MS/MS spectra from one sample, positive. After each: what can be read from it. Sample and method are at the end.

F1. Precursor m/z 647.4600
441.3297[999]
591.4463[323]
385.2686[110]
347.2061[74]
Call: Ranked ion formulas (unconfirmed): C37H63N2O7+ (score 0.48, explains 76%). Eluted at 1467 s.

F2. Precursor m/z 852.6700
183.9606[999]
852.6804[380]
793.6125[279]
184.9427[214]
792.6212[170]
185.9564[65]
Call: Tentative composition C50H93NO7P+. The selected precursor is its M+2 isotope peak. Eluted at 1363 s.

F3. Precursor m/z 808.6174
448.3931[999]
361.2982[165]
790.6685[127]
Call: The ion is C47H87NO7P+. A better scan would help confirm this. Eluted at 1432 s.

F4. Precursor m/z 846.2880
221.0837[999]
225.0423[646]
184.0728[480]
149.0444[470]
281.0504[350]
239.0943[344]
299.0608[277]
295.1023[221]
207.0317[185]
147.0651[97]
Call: Small ions: 149.0444 C5H9O5+, 147.0651 C6H11O4+. Eluted at 1464 s.

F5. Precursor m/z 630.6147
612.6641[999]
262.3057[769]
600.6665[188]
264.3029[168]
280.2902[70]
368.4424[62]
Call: The ion is C42H80NO2+. A better scan would help confirm this. Some main peaks are unassigned, so the spectrum may be mixed. Eluted at 1462 s.

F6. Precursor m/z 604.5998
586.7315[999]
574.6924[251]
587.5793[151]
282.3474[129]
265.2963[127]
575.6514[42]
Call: Tentative composition C40H78NO2+. Some main peaks are unassigned, so the spectrum may be mixed. Eluted at 1457 s.

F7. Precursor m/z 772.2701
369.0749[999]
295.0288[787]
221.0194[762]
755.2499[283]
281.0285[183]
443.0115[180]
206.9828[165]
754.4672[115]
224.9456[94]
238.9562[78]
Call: Likely siloxane background ion. A better scan would help confirm this. Confidence 0.93. Eluted at 1424 s.

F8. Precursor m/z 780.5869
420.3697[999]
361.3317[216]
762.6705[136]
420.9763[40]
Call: Tentative composition C45H83NO7P+. A better scan would help confirm this. Eluted at 1371 s.

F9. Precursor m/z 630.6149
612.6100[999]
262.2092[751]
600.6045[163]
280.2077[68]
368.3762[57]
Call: Tentative composition C42H80NO2+. A better scan would help confirm this. Eluted at 1471 s.

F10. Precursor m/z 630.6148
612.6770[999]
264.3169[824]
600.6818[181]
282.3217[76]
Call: Tentative composition C42H80NO2+. A better scan would help confirm this. Some main peaks are unassigned, so the spectrum may be mixed. Eluted at 1454 s.

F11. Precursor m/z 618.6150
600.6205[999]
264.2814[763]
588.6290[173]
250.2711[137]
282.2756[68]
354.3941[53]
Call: The ion is C41H80NO2+. A better scan would help confirm this. Some main peaks are unassigned, so the spectrum may be mixed. Eluted at 1484 s.

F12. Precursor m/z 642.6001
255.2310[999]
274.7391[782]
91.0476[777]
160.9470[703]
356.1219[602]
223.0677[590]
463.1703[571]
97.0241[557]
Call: Likely formula C39H76O5 ([M+NH4]+, ion C39H80NO5+). Eluted at 1493 s.

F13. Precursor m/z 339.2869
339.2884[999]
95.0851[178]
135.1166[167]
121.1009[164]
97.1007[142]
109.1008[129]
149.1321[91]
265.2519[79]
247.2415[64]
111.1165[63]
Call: Likely formula C21H40O4 ([M+H-H2O]+, ion C21H39O3+). Confidence 0.84. Eluted at 1388 s.
Peaks:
  339.2884 = precursor
  265.2519 = C18H33O+ loss of C3H6O2
  247.2415 = C18H31+ loss of C3H8O3
  149.1321 = C11H17+
  135.1166 = C10H15+
  121.1009 = C9H13+
  111.1165 = C8H15+
  109.1008 = C8H13+
  97.1007 = C7H13+
  95.0851 = C7H11+

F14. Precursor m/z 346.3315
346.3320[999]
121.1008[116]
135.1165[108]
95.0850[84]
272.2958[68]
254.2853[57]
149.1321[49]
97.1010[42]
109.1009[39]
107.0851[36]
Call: Small ions: 135.1165 C10H15+, 121.1008 C9H13+, 109.1009 C8H13+, 107.0851 C8H11+, 97.1010 C7H13+, 95.0850 C7H11+. Eluted at 1350 s.

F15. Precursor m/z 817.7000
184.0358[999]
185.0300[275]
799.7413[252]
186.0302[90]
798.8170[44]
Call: Tentative composition C47H96N2O6P+. The selected precursor is its M+2 isotope peak. Confidence 0.54. Eluted at 1440 s.

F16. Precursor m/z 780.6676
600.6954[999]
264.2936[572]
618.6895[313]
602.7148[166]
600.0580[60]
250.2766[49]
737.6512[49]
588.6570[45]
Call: The ion is C47H90NO7+. A better scan would help confirm this. Some main peaks are unassigned, so the spectrum may be mixed. Eluted at 1430 s.

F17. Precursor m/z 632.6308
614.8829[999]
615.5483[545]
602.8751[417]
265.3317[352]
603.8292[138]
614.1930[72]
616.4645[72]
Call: Likely inorganic or metal-containing ion. Confidence 0.65. Eluted at 1505 s.

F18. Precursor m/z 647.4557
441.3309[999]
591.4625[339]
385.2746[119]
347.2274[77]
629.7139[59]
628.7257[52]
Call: Tentative composition C42H64O3P+. A better scan would help confirm this. Eluted at 1475 s.

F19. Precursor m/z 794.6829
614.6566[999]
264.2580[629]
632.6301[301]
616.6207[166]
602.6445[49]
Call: Likely formula C48H93NO8 ([M+H-H2O]+, ion C48H92NO7+). A better scan would help confirm this. Confidence 0.92. Eluted at 1453 s.
Peaks:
  632.6301 = C42H82NO2+
  614.6566 = C43H84N+

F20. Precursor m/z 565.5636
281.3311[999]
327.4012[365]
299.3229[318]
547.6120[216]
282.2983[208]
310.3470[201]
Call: The ion is C36H73N2O2+. A better scan would help confirm this. Some main peaks are unassigned, so the spectrum may be mixed. Eluted at 1359 s.

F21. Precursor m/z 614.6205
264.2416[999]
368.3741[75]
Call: The ion is C42H80NO+. A better scan would help confirm this. Some main peaks are unassigned, so the spectrum may be mixed. Eluted at 1512 s.

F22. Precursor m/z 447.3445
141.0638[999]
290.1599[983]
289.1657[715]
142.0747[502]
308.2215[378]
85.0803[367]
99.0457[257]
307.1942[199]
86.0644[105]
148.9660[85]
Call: Tentative composition C28H47O4+. A better scan would help confirm this. Some main peaks are unassigned, so the spectrum may be mixed. Eluted at 1511 s.

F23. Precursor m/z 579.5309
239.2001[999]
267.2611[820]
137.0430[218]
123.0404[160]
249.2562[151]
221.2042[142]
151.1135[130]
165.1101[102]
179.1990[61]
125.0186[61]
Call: The ion is C37H71O4+. A better scan would help confirm this. Eluted at 1441 s.

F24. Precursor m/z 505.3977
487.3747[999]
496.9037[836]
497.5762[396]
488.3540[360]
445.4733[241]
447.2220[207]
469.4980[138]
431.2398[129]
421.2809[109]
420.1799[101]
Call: Tentative composition C30H53N2O4+. A better scan would help confirm this. Some main peaks are unassigned, so the spectrum may be mixed. Eluted at 1499 s.

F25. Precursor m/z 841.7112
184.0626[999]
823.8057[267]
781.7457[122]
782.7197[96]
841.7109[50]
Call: Likely the lipid SM 44:2;O2 (C49H97N2O6P, [M+H]+). A better scan would help confirm this. Confidence 0.76. Eluted at 1451 s.
Peaks:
  841.7109 = precursor
  184.0626 = C11H8N2O+•

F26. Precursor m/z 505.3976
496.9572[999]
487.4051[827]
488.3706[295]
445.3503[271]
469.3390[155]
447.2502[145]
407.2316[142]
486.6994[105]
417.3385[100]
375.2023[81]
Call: Tentative composition C30H53N2O4+. A better scan would help confirm this. Some main peaks are unassigned, so the spectrum may be mixed. Eluted at 1478 s.

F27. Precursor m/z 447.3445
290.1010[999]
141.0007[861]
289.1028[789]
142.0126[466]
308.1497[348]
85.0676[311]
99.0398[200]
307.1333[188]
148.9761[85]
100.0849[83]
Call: Tentative composition C28H47O4+. A better scan would help confirm this. Some main peaks are unassigned, so the spectrum may be mixed. Eluted at 1410 s.

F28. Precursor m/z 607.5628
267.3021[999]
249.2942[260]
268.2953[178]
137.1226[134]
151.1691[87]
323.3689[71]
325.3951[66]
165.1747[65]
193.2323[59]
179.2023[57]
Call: The ion is C39H75O4+. A better scan would help confirm this. Eluted at 1490 s.

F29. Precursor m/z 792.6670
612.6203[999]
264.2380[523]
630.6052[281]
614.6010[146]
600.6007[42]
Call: Likely the lipid HexCer 42:2;O2 (C48H91NO8, [M+H-H2O]+). A better scan would help confirm this. Confidence 0.76. Eluted at 1397 s.
Peaks:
  612.6203 = C43H80O+•

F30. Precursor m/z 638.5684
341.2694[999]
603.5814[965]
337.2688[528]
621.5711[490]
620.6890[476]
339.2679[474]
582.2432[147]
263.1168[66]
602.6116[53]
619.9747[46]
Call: The ion is C39H76NO5+. Eluted at 1402 s.

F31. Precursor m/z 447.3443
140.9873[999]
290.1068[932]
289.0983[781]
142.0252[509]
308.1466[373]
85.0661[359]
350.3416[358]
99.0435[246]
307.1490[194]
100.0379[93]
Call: Tentative composition C28H47O4+. Some main peaks are unassigned, so the spectrum may be mixed. Eluted at 1436 s.

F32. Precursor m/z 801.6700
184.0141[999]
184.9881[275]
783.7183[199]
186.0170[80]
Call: Tentative composition C46H92N2O6P+. The selected precursor is its M+2 isotope peak. Eluted at 1356 s.

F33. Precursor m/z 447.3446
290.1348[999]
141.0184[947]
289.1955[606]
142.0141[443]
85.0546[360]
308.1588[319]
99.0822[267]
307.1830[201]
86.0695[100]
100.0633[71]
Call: Tentative composition C28H47O4+. Some main peaks are unassigned, so the spectrum may be mixed. Eluted at 1498 s.

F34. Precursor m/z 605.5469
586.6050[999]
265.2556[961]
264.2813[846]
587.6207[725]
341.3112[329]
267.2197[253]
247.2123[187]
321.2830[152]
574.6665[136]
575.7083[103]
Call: Tentative composition C39H73O4+. Eluted at 1448 s.

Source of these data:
Source: Homo sapiens
MS platform: LTQ Velos ETD
Study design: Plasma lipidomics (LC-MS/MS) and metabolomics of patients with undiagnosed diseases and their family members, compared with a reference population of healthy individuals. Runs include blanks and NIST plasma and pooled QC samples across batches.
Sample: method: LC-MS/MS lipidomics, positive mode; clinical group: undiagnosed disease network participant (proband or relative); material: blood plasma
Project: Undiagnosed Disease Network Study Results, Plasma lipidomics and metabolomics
